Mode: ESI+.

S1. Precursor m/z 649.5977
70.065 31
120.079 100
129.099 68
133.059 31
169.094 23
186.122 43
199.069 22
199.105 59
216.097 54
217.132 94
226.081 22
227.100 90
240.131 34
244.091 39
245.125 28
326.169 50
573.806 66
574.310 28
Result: Fragments with one fitting formula: 70.065 C4H8N+. Formula: undetermined. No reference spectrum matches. Eluted at 4.9 min.

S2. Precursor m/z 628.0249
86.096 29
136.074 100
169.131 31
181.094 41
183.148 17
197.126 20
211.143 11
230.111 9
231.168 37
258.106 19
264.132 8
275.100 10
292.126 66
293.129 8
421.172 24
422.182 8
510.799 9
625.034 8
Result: Fragments with one fitting formula: 86.096 C5H12N+. Formula: undetermined. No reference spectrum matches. Eluted at 4.9 min.

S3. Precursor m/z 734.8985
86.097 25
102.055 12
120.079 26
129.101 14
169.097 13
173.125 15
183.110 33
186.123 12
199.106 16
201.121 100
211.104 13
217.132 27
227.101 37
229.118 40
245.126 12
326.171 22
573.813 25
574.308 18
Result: Fragments with one fitting formula: 102.055 C4H8NO2+, 86.097 C5H12N+. Formula: undetermined. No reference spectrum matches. Eluted at 5.0 min.

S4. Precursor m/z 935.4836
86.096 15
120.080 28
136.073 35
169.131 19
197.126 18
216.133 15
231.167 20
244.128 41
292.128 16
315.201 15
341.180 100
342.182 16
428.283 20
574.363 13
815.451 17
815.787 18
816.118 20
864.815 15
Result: Fragments with one fitting formula: 86.096 C5H12N+. Formula: undetermined. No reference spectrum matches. Eluted at 5.1 min.

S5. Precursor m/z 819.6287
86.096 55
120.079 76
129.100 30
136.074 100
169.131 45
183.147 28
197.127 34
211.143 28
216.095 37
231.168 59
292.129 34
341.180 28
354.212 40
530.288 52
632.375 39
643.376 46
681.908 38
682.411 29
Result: Fragments with one fitting formula: 86.096 C5H12N+. Formula: undetermined. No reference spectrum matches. Eluted at 5.1 min.

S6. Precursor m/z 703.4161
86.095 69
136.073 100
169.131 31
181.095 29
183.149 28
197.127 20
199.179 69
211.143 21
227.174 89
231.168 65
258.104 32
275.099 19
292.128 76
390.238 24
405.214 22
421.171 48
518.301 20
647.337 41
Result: Fragments with one fitting formula: 86.095 C5H12N+. Formula: undetermined. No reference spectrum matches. Eluted at 5.1 min.

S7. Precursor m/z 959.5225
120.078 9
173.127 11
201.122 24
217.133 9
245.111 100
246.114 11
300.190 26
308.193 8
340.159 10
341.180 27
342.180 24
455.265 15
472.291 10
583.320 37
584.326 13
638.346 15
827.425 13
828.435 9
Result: Formula: undetermined. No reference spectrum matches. Eluted at 5.1 min.

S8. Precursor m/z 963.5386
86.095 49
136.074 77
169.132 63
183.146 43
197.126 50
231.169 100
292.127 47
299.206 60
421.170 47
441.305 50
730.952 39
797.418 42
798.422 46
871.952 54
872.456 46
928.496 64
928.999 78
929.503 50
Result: Mass differences fit H2O + NH3 to 928.496. Fragments with one fitting formula: 86.095 C5H12N+. Formula: undetermined. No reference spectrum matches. Eluted at 5.1 min.

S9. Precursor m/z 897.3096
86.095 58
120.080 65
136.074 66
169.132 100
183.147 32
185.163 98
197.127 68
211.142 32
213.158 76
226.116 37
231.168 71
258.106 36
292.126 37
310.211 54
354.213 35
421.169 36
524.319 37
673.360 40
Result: Fragments with one fitting formula: 86.095 C5H12N+. Formula: undetermined. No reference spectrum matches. Eluted at 5.2 min.

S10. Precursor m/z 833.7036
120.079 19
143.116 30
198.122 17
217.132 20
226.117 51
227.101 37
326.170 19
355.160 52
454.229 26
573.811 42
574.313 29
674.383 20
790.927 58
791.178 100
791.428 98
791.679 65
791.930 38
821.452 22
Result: Formula: undetermined. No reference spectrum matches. Eluted at 5.2 min.

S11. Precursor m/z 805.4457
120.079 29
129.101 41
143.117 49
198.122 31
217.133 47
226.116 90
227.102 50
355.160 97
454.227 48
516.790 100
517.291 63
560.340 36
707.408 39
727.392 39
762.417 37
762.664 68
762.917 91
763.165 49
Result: Mass differences fit C6H6 to 727.392. Formula: undetermined. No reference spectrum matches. Eluted at 5.3 min.

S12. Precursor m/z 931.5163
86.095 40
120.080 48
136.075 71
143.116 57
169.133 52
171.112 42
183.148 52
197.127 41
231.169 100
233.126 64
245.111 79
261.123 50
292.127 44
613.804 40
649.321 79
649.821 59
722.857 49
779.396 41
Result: Fragments with one fitting formula: 86.095 C5H12N+. Formula: undetermined. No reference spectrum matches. Eluted at 5.3 min.

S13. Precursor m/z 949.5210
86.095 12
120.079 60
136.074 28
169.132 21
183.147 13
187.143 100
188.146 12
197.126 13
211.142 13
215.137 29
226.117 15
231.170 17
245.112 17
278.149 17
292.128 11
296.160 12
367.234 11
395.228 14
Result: Fragments with one fitting formula: 86.095 C5H12N+. Formula: undetermined. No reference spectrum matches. Eluted at 5.3 min.

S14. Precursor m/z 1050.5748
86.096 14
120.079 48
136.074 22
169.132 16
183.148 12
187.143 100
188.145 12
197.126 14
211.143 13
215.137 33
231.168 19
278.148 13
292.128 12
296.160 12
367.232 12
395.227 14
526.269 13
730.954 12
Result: Fragments with one fitting formula: 86.096 C5H12N+. Formula: undetermined. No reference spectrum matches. Eluted at 5.4 min.

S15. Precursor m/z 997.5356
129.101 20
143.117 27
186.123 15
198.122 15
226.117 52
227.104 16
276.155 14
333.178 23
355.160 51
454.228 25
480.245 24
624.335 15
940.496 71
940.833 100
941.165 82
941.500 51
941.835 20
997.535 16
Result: Formula: undetermined. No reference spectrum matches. Eluted at 5.4 min.

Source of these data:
Source given for the study: food metagenome
Mass spectrometer: maXis
Extract: ethanol-water (19:1)
Material: sweet Provolone cheese
Method: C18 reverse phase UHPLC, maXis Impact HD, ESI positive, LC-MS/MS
Data set: GFOP - Food - Italy - Italy plate1
MassIVE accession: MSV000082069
